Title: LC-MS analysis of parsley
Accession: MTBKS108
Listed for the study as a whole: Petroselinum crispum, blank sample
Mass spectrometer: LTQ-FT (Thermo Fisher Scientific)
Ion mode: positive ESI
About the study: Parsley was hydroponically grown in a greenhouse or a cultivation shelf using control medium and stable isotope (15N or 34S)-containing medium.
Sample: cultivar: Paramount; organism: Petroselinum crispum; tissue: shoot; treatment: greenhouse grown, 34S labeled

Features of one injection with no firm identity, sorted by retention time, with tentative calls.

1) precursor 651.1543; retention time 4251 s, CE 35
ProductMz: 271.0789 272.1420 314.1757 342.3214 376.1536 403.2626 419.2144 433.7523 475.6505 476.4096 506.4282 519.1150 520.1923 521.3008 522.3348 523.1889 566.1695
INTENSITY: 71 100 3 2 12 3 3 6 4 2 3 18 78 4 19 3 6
The ion is C29H31O17+. This scan alone may not settle the call.

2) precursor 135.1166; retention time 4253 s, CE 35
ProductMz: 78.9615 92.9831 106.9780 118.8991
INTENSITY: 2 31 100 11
The ion is C10H15+. This scan alone may not settle the call. Much of the strong signal is not assigned to this ion.

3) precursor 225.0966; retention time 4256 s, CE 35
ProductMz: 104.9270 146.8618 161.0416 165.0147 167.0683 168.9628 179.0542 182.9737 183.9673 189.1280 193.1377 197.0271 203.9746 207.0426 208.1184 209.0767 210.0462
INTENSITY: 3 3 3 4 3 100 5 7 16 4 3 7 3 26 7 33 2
Best ion formula, uncertain: C8H17O7+. Another ion of the same compound would help confirm this. Much of the strong signal is not assigned to this ion.

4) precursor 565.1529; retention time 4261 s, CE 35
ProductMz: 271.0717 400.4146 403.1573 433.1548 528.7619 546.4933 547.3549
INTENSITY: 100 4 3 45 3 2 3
Candidate ion formulas, none certain: C21H29N2O16+ 0.11.

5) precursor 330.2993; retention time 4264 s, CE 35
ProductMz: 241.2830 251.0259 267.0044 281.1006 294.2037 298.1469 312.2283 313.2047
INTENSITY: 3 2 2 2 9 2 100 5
Best ion formula, uncertain: C19H40NO3+. This scan alone may not settle the call. Much of the strong signal is not assigned to this ion.

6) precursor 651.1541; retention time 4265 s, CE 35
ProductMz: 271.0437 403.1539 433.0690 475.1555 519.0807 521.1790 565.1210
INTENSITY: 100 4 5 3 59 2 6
The ion is C29H31O17+. This scan alone may not settle the call. Estimated probability 0.98.
Fragment ions: m/z 271.0437 C11H11O8+; m/z 403.1539 C25H23O5+; m/z 565.1210 C25H25O15+

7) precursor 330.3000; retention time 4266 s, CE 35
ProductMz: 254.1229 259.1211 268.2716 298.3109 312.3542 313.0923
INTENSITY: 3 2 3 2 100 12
Best ion formula, uncertain: C19H40NO3+. Much of the strong signal is not assigned to this ion.

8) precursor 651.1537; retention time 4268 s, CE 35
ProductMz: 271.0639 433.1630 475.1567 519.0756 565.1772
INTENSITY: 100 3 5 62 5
Best ion formula, uncertain: C29H31O17+.

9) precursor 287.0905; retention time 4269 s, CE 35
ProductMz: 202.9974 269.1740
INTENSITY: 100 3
Unassigned. The spectrum may be mixed.

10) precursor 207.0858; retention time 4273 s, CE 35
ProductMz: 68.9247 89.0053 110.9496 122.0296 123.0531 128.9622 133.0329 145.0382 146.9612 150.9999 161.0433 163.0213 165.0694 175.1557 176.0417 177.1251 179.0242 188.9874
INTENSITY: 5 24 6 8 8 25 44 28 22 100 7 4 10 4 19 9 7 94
The ion is C8H15O6+. This scan alone may not settle the call. Much of the strong signal is not assigned to this ion.

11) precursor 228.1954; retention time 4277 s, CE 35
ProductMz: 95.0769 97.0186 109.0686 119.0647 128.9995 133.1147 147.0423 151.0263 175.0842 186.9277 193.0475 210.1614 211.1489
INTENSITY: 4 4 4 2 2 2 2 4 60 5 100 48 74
Best ion formula, uncertain: C13H26NO2+. Much of the strong signal is not assigned to this ion.

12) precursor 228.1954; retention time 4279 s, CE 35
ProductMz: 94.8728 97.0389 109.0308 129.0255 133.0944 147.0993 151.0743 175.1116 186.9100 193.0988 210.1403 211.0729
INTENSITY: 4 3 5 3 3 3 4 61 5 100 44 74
Best ion formula, uncertain: C13H26NO2+. This scan alone may not settle the call. Much of the strong signal is not assigned to this ion.

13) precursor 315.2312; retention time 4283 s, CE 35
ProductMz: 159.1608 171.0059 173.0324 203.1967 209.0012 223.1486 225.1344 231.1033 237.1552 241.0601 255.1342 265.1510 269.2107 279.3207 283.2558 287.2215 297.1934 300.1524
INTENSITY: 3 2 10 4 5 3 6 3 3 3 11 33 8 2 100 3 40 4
The ion is C21H31O2+. This scan alone may not settle the call. Much of the strong signal is not assigned to this ion. The spectrum may be mixed.

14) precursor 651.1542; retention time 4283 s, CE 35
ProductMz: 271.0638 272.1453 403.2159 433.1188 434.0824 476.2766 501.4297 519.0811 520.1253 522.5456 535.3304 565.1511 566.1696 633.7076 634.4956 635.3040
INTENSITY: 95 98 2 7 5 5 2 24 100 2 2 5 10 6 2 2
The ion is C29H31O17+. This scan alone may not settle the call.

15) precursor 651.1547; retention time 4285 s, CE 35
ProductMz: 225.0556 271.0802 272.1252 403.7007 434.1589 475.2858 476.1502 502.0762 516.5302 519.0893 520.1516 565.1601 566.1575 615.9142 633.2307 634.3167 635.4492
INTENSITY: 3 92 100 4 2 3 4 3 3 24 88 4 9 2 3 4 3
The ion is C29H31O17+. This scan alone may not settle the call. Estimated probability 0.98.
Fragment ions: m/z 271.0802 C12H15O7+; m/z 272.1252 C13H20O6+•

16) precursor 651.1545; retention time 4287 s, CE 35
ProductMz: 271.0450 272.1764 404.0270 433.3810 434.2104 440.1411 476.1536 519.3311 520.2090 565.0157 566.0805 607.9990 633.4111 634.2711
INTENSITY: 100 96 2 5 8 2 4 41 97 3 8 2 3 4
Ion C29H31O17+, likely [M+H]+ of C29H30O17; structure open. This scan alone may not settle the call. Estimated probability 0.77.
Fragment ions: m/z 271.0450 C11H11O8+; m/z 272.1764 C18H24O2+•

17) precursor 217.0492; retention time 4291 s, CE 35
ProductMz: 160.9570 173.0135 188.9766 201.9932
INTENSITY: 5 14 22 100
The ion is C12H9O4+. This scan alone may not settle the call. Much of the strong signal is not assigned to this ion.

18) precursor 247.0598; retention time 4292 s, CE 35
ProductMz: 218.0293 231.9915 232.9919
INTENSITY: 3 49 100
The ion is C13H11O5+. This scan alone may not settle the call. Much of the strong signal is not assigned to this ion.

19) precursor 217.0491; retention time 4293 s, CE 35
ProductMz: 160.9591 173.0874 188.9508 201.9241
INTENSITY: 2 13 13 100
The ion is C12H9O4+. This scan alone may not settle the call. Much of the strong signal is not assigned to this ion.

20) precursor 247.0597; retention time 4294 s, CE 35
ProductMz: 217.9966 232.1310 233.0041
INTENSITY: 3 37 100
The ion is C13H11O5+. This scan alone may not settle the call. Much of the strong signal is not assigned to this ion.

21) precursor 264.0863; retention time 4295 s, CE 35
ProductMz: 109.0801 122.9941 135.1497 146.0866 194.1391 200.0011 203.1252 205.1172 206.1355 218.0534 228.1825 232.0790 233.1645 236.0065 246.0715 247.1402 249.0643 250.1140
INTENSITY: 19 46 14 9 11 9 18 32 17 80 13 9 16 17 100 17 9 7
Best ion formula, uncertain: C13H14NO5+. Another ion of the same compound would help confirm this. Much of the strong signal is not assigned to this ion.

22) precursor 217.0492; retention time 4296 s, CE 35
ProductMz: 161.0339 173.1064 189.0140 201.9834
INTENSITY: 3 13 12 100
The ion is C12H9O4+. This scan alone may not settle the call. Much of the strong signal is not assigned to this ion.

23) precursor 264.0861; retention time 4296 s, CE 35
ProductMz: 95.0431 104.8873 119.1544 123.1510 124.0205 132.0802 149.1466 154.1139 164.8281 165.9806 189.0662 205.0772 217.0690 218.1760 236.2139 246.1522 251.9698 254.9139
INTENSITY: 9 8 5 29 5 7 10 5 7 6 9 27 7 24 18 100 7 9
Best ion formula, uncertain: C13H14NO5+. Another ion of the same compound would help confirm this. Much of the strong signal is not assigned to this ion.

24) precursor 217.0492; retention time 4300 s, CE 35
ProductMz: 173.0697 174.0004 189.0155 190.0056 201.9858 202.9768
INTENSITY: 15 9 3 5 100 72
The ion is C12H9O4+. This scan alone may not settle the call. Much of the strong signal is not assigned to this ion.

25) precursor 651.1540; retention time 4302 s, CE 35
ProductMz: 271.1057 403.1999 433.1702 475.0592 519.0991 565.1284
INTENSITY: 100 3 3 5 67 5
The ion is C29H31O17+. This scan alone may not settle the call. Much of the strong signal is not assigned to this ion.
